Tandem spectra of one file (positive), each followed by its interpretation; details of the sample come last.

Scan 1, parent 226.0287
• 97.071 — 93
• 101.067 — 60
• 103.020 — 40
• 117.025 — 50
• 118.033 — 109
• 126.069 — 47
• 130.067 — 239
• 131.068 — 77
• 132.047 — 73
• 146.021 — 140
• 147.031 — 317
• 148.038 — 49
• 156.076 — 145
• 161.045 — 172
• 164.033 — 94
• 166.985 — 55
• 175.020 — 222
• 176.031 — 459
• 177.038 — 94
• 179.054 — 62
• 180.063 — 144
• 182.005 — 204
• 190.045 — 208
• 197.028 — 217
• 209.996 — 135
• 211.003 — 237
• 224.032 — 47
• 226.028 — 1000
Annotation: Likely calcium adduct ion: CaC9H13NOCl+. (p = 0.59). RT = 5.1 min

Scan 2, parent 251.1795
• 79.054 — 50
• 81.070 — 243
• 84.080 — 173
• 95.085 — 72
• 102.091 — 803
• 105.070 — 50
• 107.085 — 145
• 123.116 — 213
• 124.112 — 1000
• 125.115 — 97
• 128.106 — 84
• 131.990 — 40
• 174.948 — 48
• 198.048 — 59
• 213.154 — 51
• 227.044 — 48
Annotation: Small ions: 107.085 C8H11+, 95.085 C7H11+, 81.070 C6H9+. No confident formula. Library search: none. RT = 5.7 min

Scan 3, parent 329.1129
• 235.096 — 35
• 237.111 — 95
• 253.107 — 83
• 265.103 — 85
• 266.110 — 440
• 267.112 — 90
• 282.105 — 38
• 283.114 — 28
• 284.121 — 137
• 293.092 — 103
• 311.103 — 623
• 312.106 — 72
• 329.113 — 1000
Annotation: Mass differences fit H2O to 311.103, 2 H2O to 293.092. No confident formula. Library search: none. RT = 5.8 min

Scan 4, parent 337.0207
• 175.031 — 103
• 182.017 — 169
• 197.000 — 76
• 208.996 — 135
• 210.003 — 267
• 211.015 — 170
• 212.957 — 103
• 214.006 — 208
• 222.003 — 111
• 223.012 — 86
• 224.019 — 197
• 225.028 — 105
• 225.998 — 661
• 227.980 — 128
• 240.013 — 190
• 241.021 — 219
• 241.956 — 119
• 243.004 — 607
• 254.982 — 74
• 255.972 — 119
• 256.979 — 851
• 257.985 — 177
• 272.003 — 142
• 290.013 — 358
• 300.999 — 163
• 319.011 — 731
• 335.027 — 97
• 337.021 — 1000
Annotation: Mass differences fit H2O to 319.011, 2 H2O to 300.999. No confident formula. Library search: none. RT = 5.9 min

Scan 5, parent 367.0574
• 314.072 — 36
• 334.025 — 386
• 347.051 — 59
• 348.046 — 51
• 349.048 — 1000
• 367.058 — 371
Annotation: Ion formula probably C15H16Cl2F3N2O+. (p = 0.63). RT = 6.6 min.
Peak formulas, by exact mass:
334.025: C14H11Cl2F3N2+•
347.051: C15H15Cl2F2N2O+
349.048: C15H14Cl2F3N2+
367.058: C15H16Cl2F3N2O+ precursor

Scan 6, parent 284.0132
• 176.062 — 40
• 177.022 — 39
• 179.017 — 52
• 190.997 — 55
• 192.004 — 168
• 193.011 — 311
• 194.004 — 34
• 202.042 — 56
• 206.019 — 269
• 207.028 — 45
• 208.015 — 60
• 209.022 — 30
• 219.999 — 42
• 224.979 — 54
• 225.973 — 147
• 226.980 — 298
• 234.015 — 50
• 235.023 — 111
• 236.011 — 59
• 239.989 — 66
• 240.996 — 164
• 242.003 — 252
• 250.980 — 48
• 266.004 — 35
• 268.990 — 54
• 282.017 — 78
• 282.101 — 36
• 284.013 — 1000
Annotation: Mass differences fit C2H2O to 242.003, CH4S to 236.011. Ranked ion formulas (unconfirmed): C9H6N3O8+, score 0.10. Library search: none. RT = 6.7 min

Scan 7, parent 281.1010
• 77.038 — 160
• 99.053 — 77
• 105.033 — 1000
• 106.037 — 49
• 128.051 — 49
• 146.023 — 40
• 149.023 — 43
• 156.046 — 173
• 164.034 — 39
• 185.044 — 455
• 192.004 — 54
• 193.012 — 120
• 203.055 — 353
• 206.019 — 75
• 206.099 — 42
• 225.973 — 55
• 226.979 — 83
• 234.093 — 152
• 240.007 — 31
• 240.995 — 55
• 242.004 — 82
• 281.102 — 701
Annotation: Mass differences fit C6H6 to 203.055. Ranked ion formulas (unconfirmed): C14H17O6+, score 0.90. Top candidate: [M+H]+ of C14H16O6. If C14H17O6+: fragment formulas: 203.055 C8H11O6+, 193.012 C9H5O5+, 185.044 C8H9O5+, 149.023 C8H5O3+, 105.033 C7H5O+, 77.038 C6H5+. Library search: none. RT = 6.8 min

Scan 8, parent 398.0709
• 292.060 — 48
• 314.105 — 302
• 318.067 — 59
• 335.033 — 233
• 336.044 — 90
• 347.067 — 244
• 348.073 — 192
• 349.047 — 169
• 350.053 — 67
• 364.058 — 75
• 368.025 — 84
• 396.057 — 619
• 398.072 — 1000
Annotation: Ranked ion formulas (unconfirmed): C17H15ClF2N3O4+, score 0.09. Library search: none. RT = 6.8 min

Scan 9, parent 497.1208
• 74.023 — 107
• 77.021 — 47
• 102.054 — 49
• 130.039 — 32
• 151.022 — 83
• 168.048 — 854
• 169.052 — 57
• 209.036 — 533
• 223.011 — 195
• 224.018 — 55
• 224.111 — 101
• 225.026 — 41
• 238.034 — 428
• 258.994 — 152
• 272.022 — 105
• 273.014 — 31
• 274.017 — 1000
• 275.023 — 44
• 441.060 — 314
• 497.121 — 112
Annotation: Mass differences fit C4H8 to 441.060. Small ions: 74.023 C2H4NO2+. No confident formula. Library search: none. RT = 6.9 min

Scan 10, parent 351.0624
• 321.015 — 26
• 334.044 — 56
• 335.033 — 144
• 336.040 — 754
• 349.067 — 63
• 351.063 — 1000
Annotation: Ranked ion formulas (unconfirmed): C15H15N2O6S+, score 0.17. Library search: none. RT = 7.3 min

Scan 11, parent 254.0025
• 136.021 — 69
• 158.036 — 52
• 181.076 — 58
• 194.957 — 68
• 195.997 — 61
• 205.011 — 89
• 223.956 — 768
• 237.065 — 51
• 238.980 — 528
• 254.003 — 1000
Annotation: Ranked ion formulas (unconfirmed): C11H9ClNO2S+, score 0.58; C4H10NNaO8P+, score 0.09. Top candidate: [M+H]+ of C11H8ClNO2S. If C11H9ClNO2S+: peaks explained: 195.997 C9H7ClNS+, 136.021 C7H6NS+. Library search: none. RT = 7.6 min

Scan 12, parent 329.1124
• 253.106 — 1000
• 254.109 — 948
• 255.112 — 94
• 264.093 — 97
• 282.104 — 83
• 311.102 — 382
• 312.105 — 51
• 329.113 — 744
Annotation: Mass differences fit H2O to 311.102. Ranked ion formulas (unconfirmed): C18H18FN2OS+, score 0.60. Top candidate: [M+H]+ of C18H17FN2OS. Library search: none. RT = 7.6 min

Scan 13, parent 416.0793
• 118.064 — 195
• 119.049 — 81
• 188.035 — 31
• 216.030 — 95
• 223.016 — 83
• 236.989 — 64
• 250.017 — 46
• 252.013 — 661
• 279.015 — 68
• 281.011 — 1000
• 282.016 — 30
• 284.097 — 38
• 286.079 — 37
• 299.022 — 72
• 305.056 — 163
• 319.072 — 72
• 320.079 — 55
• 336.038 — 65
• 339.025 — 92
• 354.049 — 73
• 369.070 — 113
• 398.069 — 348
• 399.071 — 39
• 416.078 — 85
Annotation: Mass differences fit H2O to 398.069. Small ions: 118.064 C8H8N+. No confident formula. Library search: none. RT = 7.6 min

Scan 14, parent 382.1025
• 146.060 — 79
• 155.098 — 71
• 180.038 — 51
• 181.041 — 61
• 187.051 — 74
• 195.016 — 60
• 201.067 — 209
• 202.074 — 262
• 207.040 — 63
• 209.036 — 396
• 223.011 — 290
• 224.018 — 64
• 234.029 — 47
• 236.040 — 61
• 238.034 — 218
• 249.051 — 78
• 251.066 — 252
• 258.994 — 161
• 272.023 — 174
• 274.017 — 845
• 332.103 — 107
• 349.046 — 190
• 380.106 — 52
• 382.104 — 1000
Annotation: No confident formula. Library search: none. RT = 7.6 min

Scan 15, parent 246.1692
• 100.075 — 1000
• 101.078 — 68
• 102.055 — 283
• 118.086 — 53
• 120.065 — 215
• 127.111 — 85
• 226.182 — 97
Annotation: Ranked ion formulas (unconfirmed): C12H24NO4+, score 0.81. If C12H24NO4+: main product ions: 127.111 C8H15O+, 120.065 C4H10NO3+, 118.086 C5H12NO2+, 102.055 C4H8NO2+, 100.075 C5H10NO+. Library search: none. RT = 7.7 min

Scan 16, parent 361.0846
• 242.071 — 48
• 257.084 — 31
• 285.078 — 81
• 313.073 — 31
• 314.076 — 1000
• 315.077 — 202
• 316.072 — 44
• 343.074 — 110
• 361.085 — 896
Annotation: Mass differences fit H2O to 343.074. Ranked ion formulas (unconfirmed): C17H14FN2O6+, score 0.59. Top candidate: [M+H]+ of C17H13FN2O6. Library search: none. RT = 7.7 min

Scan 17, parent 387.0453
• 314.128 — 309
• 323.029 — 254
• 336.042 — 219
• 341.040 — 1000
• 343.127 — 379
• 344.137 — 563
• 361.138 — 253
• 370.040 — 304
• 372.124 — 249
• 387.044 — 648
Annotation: Mass differences fit CH2O2 to 341.040, CH2O2 + H2O to 323.029. No confident formula. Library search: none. RT = 7.8 min

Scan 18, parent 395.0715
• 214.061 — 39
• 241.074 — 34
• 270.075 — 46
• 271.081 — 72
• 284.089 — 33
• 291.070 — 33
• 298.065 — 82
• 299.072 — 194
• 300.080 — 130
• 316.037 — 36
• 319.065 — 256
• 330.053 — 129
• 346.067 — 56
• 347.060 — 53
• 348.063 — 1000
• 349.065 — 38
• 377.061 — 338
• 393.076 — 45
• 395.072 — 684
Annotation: Mass differences fit H2O to 377.061. Ranked ion formulas (unconfirmed): C17H16FN2O6S+, score 0.15. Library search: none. RT = 7.8 min

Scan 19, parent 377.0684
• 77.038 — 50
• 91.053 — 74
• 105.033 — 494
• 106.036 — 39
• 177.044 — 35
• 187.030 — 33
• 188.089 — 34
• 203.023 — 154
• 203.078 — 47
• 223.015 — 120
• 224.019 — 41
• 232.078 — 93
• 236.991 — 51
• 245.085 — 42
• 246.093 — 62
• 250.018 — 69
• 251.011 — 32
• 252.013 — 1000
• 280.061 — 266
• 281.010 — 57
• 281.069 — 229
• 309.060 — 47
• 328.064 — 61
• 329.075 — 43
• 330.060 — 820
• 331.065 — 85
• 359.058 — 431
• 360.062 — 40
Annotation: Mass differences fit H2O to 359.058. Small ions: 91.053 C7H7+. No confident formula. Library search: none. RT = 7.9 min

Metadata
Species: Burkholderia cenocepacia
MS platform: impact II
Method: positive mode, impact II
Extract: ethyl acetate
Strain: J2315
Genotype: wild type
Medium: M9 minimal medium
Title: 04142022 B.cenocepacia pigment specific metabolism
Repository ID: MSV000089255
